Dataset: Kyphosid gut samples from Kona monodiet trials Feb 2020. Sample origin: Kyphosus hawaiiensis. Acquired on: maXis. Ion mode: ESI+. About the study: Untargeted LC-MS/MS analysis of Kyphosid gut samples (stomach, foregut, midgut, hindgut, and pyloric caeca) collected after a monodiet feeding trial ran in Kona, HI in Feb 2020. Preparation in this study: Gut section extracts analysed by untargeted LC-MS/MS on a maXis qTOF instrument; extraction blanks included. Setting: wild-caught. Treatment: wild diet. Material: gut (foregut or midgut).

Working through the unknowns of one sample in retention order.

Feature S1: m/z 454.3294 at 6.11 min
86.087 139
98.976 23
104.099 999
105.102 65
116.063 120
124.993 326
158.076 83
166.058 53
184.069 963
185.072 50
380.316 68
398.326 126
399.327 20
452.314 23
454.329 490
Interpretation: Best ion formula, uncertain: C22H49NO6P+. Some main peaks are unassigned, so the spectrum may be mixed.

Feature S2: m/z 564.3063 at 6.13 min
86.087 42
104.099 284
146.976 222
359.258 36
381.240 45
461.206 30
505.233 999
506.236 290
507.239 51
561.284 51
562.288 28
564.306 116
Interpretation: Probably LPC 20:5, C28H48NO7P, as [M+Na]+. Estimated probability 0.81.
Peaks: 505.233 C25H39NaO7P+ (C3H9N lost); 564.306 precursor

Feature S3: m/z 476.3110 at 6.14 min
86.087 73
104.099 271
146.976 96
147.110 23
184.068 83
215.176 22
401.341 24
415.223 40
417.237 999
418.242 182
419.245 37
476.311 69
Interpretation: Tentatively the lipid LPC O-14:0 (C22H48NO6P, [M+Na]+). Estimated probability 0.66.
Peaks: 417.237 C19H39NaO6P+ (C3H9N lost); 476.311 precursor

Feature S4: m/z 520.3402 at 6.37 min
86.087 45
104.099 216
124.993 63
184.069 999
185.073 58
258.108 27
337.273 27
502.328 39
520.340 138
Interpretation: The ion is C26H51NO7P+. This scan alone may not settle the call.

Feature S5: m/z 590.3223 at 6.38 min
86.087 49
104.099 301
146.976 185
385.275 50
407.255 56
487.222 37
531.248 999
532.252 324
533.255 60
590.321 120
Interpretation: Tentatively the lipid LPC 22:6 (C30H50NO7P, [M+Na]+). Estimated probability 0.62.
Peaks: 385.275 C25H37O3+; 531.248 C27H41NaO7P+ (C3H9N lost); 590.321 precursor

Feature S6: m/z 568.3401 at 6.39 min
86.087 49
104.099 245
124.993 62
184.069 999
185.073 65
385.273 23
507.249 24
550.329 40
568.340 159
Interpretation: The ion is C30H51NO7P+.

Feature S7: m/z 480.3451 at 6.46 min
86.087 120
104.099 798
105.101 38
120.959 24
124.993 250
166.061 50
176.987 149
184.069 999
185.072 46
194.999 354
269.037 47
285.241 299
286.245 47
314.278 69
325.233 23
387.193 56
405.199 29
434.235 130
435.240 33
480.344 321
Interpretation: Best ion formula, uncertain: C24H51NO6P+. Some main peaks are unassigned, so the spectrum may be mixed.

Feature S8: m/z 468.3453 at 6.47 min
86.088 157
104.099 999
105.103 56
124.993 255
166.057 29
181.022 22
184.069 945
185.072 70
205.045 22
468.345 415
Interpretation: The ion is C23H51NO6P+. This scan alone may not settle the call. Some main peaks are unassigned, so the spectrum may be mixed.

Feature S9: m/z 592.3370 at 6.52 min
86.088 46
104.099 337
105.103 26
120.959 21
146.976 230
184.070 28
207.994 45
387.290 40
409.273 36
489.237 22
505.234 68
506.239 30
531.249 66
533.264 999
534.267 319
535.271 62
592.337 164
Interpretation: Probably LPC 22:5, C30H52NO7P, as [M+Na]+. Estimated probability 0.80.
Peaks: 387.290 C25H39O3+; 505.234 C25H39NaO7P+ (C5H13N lost); 533.264 C27H43NaO7P+ (C3H9N lost); 592.337 precursor

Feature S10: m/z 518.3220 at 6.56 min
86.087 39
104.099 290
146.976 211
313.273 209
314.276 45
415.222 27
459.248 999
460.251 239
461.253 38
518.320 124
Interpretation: Tentatively the lipid LPC 16:0 (C24H50NO7P, [M+Na]+). Estimated probability 0.60.
Peaks: 313.273 C19H37O3+; 459.248 C21H41NaO7P+ (C3H9N lost); 518.320 precursor

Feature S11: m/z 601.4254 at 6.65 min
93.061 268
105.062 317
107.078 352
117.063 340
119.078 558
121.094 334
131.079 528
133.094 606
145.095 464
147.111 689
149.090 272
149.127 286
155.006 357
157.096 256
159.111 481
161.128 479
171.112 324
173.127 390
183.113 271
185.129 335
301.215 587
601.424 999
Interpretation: The ion is C40H57O4+. This scan alone may not settle the call. Some main peaks are unassigned, so the spectrum may be mixed.

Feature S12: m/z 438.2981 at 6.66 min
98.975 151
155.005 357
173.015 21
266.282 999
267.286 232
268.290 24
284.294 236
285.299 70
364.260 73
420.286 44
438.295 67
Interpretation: Best ion formula, uncertain: C21H45NO6P+. Another ion of the same compound would help confirm this.

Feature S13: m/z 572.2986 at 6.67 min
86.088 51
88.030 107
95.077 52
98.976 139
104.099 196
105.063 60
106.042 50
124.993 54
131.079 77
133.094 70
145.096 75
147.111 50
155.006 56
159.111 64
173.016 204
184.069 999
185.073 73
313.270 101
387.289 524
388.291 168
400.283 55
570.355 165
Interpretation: Best ion formula, uncertain: C28H47NO9P+.

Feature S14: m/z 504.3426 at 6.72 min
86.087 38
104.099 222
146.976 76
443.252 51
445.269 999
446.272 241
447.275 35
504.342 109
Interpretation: Tentatively the lipid LPC O-16:0 (C24H52NO6P, [M+Na]+). This scan alone may not settle the call. Estimated probability 0.57.
Peaks: 445.269 C21H43NaO6P+ (C3H9N lost); 504.342 precursor

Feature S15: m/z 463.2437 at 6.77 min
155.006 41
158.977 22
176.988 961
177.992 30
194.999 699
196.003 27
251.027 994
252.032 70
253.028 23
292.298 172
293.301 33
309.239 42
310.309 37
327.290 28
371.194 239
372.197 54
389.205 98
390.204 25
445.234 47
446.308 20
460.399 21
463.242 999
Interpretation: The ion is C20H41NaO8P+.

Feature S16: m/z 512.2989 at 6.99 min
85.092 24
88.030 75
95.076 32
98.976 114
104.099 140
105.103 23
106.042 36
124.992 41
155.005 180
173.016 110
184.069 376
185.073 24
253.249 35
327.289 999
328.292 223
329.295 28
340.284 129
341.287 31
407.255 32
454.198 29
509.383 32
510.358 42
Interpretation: Tentatively the lipid LPS 17:0 (C23H46NO9P, [M+H]+). Estimated probability 0.64.
Peaks: 327.289 C20H39O3+ (C3H8NO6P lost); 340.284 C20H38NO3+ (C3H9O6P lost)

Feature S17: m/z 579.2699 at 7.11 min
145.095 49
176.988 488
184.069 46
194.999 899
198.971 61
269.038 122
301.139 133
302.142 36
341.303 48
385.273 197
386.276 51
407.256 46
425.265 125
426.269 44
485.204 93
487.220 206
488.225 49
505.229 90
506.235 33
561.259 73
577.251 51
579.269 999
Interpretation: Probably LPG 22:6, C28H45O9P, as [M+Na]+. Estimated probability 0.71.
Peaks: 301.139 C16H22NaO4+; 487.220 C25H37NaO6P+ (C3H8O3 lost); 561.259 C28H43NaO8P+ (H2O lost); 579.269 precursor

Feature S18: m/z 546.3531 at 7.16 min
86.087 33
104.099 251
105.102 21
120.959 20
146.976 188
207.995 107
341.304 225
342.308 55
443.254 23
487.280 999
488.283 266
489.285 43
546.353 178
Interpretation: Tentatively the lipid LPC 18:0 (C26H54NO7P, [M+Na]+). Estimated probability 0.69.
Peaks: 341.304 C21H41O3+; 487.280 C23H45NaO7P+ (C3H9N lost); 546.353 precursor

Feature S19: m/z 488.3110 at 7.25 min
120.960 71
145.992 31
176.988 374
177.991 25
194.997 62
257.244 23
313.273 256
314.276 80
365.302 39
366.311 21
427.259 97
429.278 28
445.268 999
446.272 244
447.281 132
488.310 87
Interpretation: Probably LPE O-18:1, C23H48NO6P, as [M+Na]+. Estimated probability 0.71.
Peaks: 313.273 C19H37O3+ (C4H11NNaO3P lost); 427.259 C21H41NaO5P+ (C2H7NO lost); 445.268 C21H43NaO6P+ (C2H5N lost); 488.310 precursor

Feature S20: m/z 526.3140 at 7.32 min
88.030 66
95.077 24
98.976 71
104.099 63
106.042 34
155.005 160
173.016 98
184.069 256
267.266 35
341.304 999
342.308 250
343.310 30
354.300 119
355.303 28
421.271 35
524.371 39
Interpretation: Tentatively the lipid LPS 18:0 (C24H48NO9P, [M+H]+). Estimated probability 0.56.
Peaks: 341.304 C21H41O3+ (C3H8NO6P lost); 354.300 C21H40NO3+ (C3H9O6P lost)

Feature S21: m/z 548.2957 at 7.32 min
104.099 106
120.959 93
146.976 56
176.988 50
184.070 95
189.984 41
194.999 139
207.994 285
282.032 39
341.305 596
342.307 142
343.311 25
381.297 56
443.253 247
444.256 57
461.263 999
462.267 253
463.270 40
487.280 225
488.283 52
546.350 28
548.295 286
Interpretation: Tentatively the lipid LPS 18:0 (C24H48NO9P, [M+Na]+). Estimated probability 0.59.
Peaks: 341.305 C21H41O3+; 381.297 C21H42NaO4+ (C3H6NO5P lost); 443.253 C21H41NaO6P+ (C3H7NO3 lost); 461.263 C21H43NaO7P+ (C3H5NO2 lost); 487.280 C23H45NaO7P+ (CH3NO2 lost); 548.295 precursor

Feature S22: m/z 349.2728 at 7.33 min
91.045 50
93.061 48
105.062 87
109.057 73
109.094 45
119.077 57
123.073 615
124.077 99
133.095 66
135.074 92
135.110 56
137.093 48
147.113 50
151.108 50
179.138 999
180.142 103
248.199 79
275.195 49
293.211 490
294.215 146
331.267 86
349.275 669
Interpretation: The ion is C22H37O3+. This scan alone may not settle the call. Some main peaks are unassigned, so the spectrum may be mixed.
